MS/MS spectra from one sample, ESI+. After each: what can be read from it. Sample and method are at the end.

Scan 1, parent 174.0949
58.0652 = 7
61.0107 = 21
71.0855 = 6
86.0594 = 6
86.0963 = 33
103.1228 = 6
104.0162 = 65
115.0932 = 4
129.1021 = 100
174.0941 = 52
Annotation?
Fragments with one fitting formula: 86.0963 C5H12N+, 86.0594 C4H8NO+, 71.0855 C5H11+, 58.0652 C3H8N+. Possible markers: 86.0963 (leucine or isoleucine immonium). RT 238 s.

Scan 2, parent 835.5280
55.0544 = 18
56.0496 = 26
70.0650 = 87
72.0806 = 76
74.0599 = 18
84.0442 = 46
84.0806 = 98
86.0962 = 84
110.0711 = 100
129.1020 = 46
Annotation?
Fragments with one fitting formula: 110.0711 C5H8N3+, 86.0962 C5H12N+, 84.0806 C5H10N+, 84.0442 C4H6NO+, 74.0599 C3H8NO+, 72.0806 C4H10N+, 70.0650 C4H8N+, 56.0496 C3H6N+. Possible markers: 110.0711 (histidine immonium), 86.0962 (leucine or isoleucine immonium), 84.0806 (lysine or pipecolate immonium). RT 249 s.

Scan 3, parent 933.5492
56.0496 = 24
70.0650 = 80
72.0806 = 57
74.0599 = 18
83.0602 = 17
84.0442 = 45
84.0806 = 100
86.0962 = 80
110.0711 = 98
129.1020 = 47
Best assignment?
Fragments with one fitting formula: 110.0711 C5H8N3+, 86.0962 C5H12N+, 84.0806 C5H10N+, 84.0442 C4H6NO+, 74.0599 C3H8NO+, 72.0806 C4H10N+, 70.0650 C4H8N+, 56.0496 C3H6N+. Possible markers: 110.0711 (histidine immonium), 86.0962 (leucine or isoleucine immonium), 84.0806 (lysine or pipecolate immonium). RT 253 s.

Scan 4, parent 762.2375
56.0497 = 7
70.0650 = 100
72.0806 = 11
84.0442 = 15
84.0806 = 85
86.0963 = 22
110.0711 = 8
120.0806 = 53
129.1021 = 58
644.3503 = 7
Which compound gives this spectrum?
Fragments with one fitting formula: 110.0711 C5H8N3+, 86.0963 C5H12N+, 84.0806 C5H10N+, 84.0442 C4H6NO+, 72.0806 C4H10N+, 70.0650 C4H8N+, 56.0497 C3H6N+. Possible markers: 84.0806 (lysine or pipecolate immonium), 70.0650 (proline immonium). RT 258 s.

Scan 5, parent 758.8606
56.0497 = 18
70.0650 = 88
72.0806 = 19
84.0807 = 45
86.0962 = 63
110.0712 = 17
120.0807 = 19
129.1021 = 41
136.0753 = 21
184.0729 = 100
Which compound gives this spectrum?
Fragments with one fitting formula: 110.0712 C5H8N3+, 86.0962 C5H12N+, 84.0807 C5H10N+, 72.0806 C4H10N+, 70.0650 C4H8N+, 56.0497 C3H6N+. Possible markers: 110.0712 (histidine immonium), 84.0807 (lysine or pipecolate immonium), 70.0650 (proline immonium). RT 260 s.

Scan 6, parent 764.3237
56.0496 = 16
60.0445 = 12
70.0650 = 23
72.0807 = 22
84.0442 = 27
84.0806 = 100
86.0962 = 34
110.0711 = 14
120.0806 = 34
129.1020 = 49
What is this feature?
Fragments with one fitting formula: 110.0711 C5H8N3+, 86.0962 C5H12N+, 84.0806 C5H10N+, 84.0442 C4H6NO+, 72.0807 C4H10N+, 70.0650 C4H8N+, 60.0445 C2H6NO+, 56.0496 C3H6N+. Possible markers: 86.0962 (leucine or isoleucine immonium), 84.0806 (lysine or pipecolate immonium), 84.0442 (glutamate or glutamine fragment). RT 262 s.

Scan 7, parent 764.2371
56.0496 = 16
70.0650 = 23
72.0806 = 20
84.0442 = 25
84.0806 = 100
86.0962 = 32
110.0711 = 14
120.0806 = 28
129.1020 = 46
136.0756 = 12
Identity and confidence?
Fragments with one fitting formula: 110.0711 C5H8N3+, 86.0962 C5H12N+, 84.0806 C5H10N+, 84.0442 C4H6NO+, 72.0806 C4H10N+, 70.0650 C4H8N+, 56.0496 C3H6N+. Possible markers: 86.0962 (leucine or isoleucine immonium), 84.0806 (lysine or pipecolate immonium), 84.0442 (glutamate or glutamine fragment). RT 264 s.

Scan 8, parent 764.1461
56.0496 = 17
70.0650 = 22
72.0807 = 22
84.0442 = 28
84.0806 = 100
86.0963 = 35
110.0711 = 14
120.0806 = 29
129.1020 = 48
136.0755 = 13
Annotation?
Fragments with one fitting formula: 110.0711 C5H8N3+, 86.0963 C5H12N+, 84.0806 C5H10N+, 84.0442 C4H6NO+, 72.0807 C4H10N+, 70.0650 C4H8N+, 56.0496 C3H6N+. Possible markers: 86.0963 (leucine or isoleucine immonium), 84.0806 (lysine or pipecolate immonium), 84.0442 (glutamate or glutamine fragment). RT 265 s.

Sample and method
Sample origin: Mus musculus
Instrument: Q Exactive
Study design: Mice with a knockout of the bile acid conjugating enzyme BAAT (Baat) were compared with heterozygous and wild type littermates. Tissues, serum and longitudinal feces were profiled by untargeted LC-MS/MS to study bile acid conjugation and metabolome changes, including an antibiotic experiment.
Sample: material: liver; extract: 70% methanol
Study: BAAT knockout mouse metabolome
